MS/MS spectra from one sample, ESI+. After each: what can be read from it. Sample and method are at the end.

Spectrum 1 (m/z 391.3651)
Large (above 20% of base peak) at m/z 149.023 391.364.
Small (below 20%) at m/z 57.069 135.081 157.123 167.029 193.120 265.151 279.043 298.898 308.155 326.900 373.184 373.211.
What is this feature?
Best ion formula, uncertain: C23H48N2NaO+. Another ion of the same compound would help confirm this. RT = 14.6 min

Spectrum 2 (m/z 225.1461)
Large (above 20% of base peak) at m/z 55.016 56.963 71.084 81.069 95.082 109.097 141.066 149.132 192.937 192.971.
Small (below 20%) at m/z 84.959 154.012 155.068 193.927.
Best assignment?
Formula: undetermined. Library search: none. RT = 14.6 min

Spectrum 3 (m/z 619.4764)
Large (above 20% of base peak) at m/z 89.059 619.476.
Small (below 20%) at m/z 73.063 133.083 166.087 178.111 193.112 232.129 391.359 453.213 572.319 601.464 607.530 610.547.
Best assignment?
Best ion formula, uncertain: C34H67O9+. RT = 14.6 min

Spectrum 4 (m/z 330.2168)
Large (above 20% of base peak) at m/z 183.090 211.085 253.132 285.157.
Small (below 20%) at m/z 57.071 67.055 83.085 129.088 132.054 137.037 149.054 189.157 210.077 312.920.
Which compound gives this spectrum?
Formula: undetermined. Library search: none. RT = 14.6 min

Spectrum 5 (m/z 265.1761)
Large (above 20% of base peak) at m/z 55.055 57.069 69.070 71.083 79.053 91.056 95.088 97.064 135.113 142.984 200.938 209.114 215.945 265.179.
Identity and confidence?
Losses from the precursor: C4H8 to 209.114. Formula: undetermined. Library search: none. RT = 14.6 min

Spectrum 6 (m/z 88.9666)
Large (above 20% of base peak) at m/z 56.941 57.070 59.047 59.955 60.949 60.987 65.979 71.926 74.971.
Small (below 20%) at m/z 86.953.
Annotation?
Likely inorganic or metal-containing ion. RT = 14.6 min

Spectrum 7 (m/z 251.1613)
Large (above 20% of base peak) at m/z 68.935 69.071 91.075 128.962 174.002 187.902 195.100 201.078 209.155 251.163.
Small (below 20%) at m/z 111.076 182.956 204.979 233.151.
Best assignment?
Losses from the precursor: H2O to 233.151, C4H8 to 195.100. Formula: undetermined. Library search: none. RT = 14.6 min

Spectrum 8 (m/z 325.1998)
Large (above 20% of base peak) at m/z 209.117 [C12H17O3+ (loss of C6H12O2)] 237.111 [C13H17O4+ (loss of C5H12O)].
Small (below 20%) at m/z 57.068 97.066 181.048 [C9H9O4+ (loss of C9H20O)] 208.170 210.121 223.134 236.984 251.129 274.917 274.963 276.966 279.178.
Which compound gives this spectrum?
Best ion formula, uncertain: C18H29O5+. RT = 14.6 min

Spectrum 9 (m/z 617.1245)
Large (above 20% of base peak) at m/z 215.030 [C10H8NaO4+] 617.125 [C30H26NaO13+ precursor].
Small (below 20%) at m/z 102.064 193.049 [C10H9O4+] 225.112 [C12H17O4+] 231.114 237.074 [C12H13O5+] 249.181 260.809 408.007 421.419 429.118 [C22H21O9+ (loss of C8H5NaO4)] 439.029 [C21H11O11+ (loss of C9H15NaO2)] 573.087.
Which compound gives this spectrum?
Best ion formula, uncertain: C30H26NaO13+. RT = 14.7 min.
Possible structures for C30H26O13 [M+Na]+ (probability): O=C(O)c1ccc(C(=O)OCCOC(=O)c2ccc(C(=O)OCCOC(=O)c3ccc(C(=O)OCCO)cc3)cc2)cc1: 0.19; something else: 0.81

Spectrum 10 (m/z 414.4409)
Large (above 20% of base peak) at m/z 119.084 [C9H11+] 369.384 [C23H49N2O+ (loss of C2H7N)].
Small (below 20%) at m/z 73.025 130.161 134.069 165.021 206.127 214.253 [C14H32N+] 288.884 332.952 351.126 354.912 369.193 370.386.
What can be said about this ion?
Best ion formula, uncertain: C25H56N3O+. Another ion of the same compound would help confirm this. RT = 14.7 min

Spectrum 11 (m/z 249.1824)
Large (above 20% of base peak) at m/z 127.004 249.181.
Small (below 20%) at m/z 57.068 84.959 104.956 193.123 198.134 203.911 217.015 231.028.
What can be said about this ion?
Best ion formula, uncertain: C14H26NaO2+. Another ion of the same compound would help confirm this. RT = 14.7 min

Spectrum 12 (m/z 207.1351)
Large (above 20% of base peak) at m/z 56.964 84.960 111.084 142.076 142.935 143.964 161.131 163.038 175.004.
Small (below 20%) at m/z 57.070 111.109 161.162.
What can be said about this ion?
The ion is C11H20NaO2+. Another ion of the same compound would help confirm this. Some main peaks are unassigned, so the spectrum may be mixed. RT = 14.7 min

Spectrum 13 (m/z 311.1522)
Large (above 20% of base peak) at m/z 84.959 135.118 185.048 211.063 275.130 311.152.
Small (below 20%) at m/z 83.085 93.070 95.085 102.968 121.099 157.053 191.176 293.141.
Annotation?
Losses from the precursor: H2O to 293.141, 2 H2O to 275.130. Formula: undetermined. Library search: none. RT = 14.7 min

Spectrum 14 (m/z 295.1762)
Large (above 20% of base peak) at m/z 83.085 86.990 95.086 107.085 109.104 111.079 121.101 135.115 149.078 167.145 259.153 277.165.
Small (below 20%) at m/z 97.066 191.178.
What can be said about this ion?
Losses from the precursor: H2O to 277.165. Formula: undetermined. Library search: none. RT = 14.7 min

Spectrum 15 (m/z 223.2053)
Large (above 20% of base peak) at m/z 59.048 [C3H7O+ (loss of C12H20)] 73.064 [C4H9O+ (loss of C11H18)] 83.085 [C6H11+ (loss of C9H16O)] 93.069 [C7H9+ (loss of C8H18O)] 107.085 [C8H11+ (loss of C7H16O)] 121.101 [C9H13+ (loss of C6H14O)] 135.116 [C10H15+ (loss of C5H12O)] 139.110 191.180 223.205 [C15H27O+ precursor].
Small (below 20%) at m/z 57.069 [C4H9+ (loss of C11H18O)] 69.069 [C5H9+ (loss of C10H18O)] 115.110 127.113.
Annotation?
C15H27O+; most likely C15H26O as [M+H]+. No structure assigned. RT = 14.7 min

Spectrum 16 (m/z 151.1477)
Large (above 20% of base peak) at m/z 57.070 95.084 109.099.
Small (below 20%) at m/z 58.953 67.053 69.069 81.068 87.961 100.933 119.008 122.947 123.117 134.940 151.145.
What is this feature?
The ion is C11H19+. A better scan would help confirm this. Some main peaks are unassigned, so the spectrum may be mixed. RT = 14.7 min

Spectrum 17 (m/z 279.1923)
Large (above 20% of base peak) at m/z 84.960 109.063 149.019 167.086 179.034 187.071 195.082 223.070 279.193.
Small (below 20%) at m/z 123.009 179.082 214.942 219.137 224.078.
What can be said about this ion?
Formula: undetermined. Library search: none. RT = 14.7 min

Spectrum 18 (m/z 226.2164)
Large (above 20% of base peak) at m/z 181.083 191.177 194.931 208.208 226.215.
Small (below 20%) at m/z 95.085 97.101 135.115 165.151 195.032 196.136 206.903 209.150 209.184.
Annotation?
Best ion formula, uncertain: C14H28NO+. A better scan would help confirm this. RT = 14.7 min

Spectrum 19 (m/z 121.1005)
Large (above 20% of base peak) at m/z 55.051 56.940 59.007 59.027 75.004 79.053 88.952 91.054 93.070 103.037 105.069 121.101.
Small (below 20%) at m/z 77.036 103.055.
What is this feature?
The ion is C9H13+. RT = 14.7 min

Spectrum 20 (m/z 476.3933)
Large (above 20% of base peak) at m/z 108.081 [C7H10N+] 242.246 [C15H32NO+] 302.268 [C17H36NO3+ (loss of C9H18O3)] 476.394 [C26H54NO6+ precursor].
Small (below 20%) at m/z 59.048 [C3H7O+] 120.088 129.053 [C6H9O3+] 133.063 146.095 [C10H12N+] 248.964 249.180 250.186 297.130 458.381 [C26H52NO5+ (loss of H2O)].
Annotation?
Best ion formula, uncertain: C26H54NO6+. RT = 14.7 min

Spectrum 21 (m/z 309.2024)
Large (above 20% of base peak) at m/z 57.069 [C4H9+] 85.028 [C4H5O2+] 115.038 [C5H7O3+ (loss of C11H23NaO)] 221.116 309.199 [C16H30NaO4+ precursor].
Small (below 20%) at m/z 87.043 [C4H7O2+] 118.051 129.052 [C4H10NaO3+ (loss of C12H20O)] 135.117 [C10H15+ (loss of C6H15NaO4)] 149.126 175.109 [C10H16NaO+ (loss of C6H14O3)] 181.079 193.119 [C10H18NaO2+ (loss of C6H12O2)] 277.178.
Annotation?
Best ion formula, uncertain: C16H30NaO4+. RT = 14.8 min

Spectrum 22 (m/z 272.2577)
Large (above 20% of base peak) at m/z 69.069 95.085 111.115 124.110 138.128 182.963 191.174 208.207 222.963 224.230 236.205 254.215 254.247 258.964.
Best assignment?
The ion is C16H34NO2+. Some main peaks are unassigned, so the spectrum may be mixed. RT = 14.8 min

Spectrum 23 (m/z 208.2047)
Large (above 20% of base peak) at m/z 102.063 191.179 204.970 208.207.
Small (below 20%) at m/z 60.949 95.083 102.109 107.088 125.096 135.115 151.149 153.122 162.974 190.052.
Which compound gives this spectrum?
Losses from the precursor: NH3 to 191.179. Formula: undetermined. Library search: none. RT = 14.8 min

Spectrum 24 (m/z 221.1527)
Large (above 20% of base peak) at m/z 57.070 [C4H9+ (loss of C10H12O2)].
Small (below 20%) at m/z 84.959 90.976 107.085 [C8H11+ (loss of C6H10O2)] 119.089 125.057 136.074 137.060 [C8H9O2+ (loss of C6H12)] 147.079 [C10H11O+ (loss of C4H10O)] 163.965 165.089 188.913 188.929 221.153 [C14H21O2+ precursor].
Best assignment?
Tentatively 2,6-Di-tert-butyl-1,4-benzoquinone, CC(C)(C)C1=CC(=O)C=C(C(C)(C)C)C1=O (C14H20O2, [M+H]+). A better scan would help confirm this. RT = 14.8 min.
Possible structures for C14H20O2 [M+H]+ (probability): 2,6-Di-tert-butyl-1,4-benzoquinone, CC(C)(C)C1=CC(=O)C=C(C(C)(C)C)C1=O: 0.57; CC(C)(C)C1=CC(=O)C(C(C)(C)C)=CC1=O: 0.12; 3,5-Di-tert-butyl-o-benzoquinone, CC(C)(C)C1=CC(=O)C(=O)C(C(C)(C)C)=C1: 0.05; something else: 0.26

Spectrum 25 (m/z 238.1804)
Large (above 20% of base peak) at m/z 221.153 [C14H21O2+ (loss of NH3)] 238.179 [C14H24NO2+ precursor].
Small (below 20%) at m/z 57.069 [C4H9+ (loss of C10H15NO2)] 135.064 135.118 137.094 151.079 165.092 206.961 222.046.
Best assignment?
Best ion formula, uncertain: C14H24NO2+. A better scan would help confirm this. RT = 14.8 min

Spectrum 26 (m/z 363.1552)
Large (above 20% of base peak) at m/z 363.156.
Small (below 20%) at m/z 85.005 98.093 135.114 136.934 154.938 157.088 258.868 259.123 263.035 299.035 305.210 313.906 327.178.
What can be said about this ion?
The ion is C21H24NaO4+. Another ion of the same compound would help confirm this. RT = 14.8 min

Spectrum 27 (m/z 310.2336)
Large (above 20% of base peak) at m/z 84.960 278.208 [C15H29NNaO2+ (loss of CH4O)] 310.234 [C16H33NNaO3+ precursor].
Small (below 20%) at m/z 85.028 [C4H5O2+] 111.081 [C7H11O+ (loss of C9H22NNaO2)] 120.934 148.122 193.121 222.120 259.946 260.944 275.131 279.179 279.212.
Which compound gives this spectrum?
Tentatively CCCCCCCCCCCCCNC(CO)C(=O)O or a related isomer (C16H33NO3, [M+Na]+). Class: Carboxylic acids and derivatives. Another ion of the same compound would help confirm this. RT = 14.8 min

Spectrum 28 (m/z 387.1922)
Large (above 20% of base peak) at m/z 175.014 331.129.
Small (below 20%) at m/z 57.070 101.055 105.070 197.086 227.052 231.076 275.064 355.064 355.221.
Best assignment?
Losses from the precursor: C4H8 to 331.129. Formula: undetermined. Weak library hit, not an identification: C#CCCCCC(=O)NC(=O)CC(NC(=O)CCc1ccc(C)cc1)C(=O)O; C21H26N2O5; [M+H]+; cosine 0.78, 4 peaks. RT = 14.8 min

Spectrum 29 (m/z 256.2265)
Large (above 20% of base peak) at m/z 55.055 [C4H7+] 57.032 69.070 [C5H9+ (loss of C10H21NO2)] 81.071 86.059 [C4H8NO+ (loss of C11H22O)] 95.084 [C7H11+ (loss of C8H19NO2)] 105.071 109.100 [C8H13+ (loss of C7H17NO2)] 121.101 [C9H13+ (loss of C6H17NO2)] 135.115 203.178 [C15H23+ (loss of 2 H2O + NH3)].
Small (below 20%) at m/z 71.083 83.085 [C6H11+ (loss of C9H19NO2)] 183.138 [C11H19O2+ (loss of C4H11N)].
What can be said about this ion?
The ion is C15H30NO2+. RT = 14.8 min

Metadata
Organism: Mus musculus
MS platform: 6545 Q-TOF LC/MS
Preparation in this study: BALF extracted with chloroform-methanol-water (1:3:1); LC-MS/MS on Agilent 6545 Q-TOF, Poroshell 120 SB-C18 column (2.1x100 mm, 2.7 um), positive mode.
Run details: extract: chloroform-methanol-water (1:3:1); health: ARDS model; material: bronchoalveolar lavage fluid; latitude and longitude as deposited: 40.00 N, 83.02 W; treatment: sham (no EV treatment)
Dataset: Metadata upload MSV000089900 -GNPS - Untargeted metabolomics of mice BALF (treatment of ARDS with engineered EVs) (POSITIVE mode)
Repository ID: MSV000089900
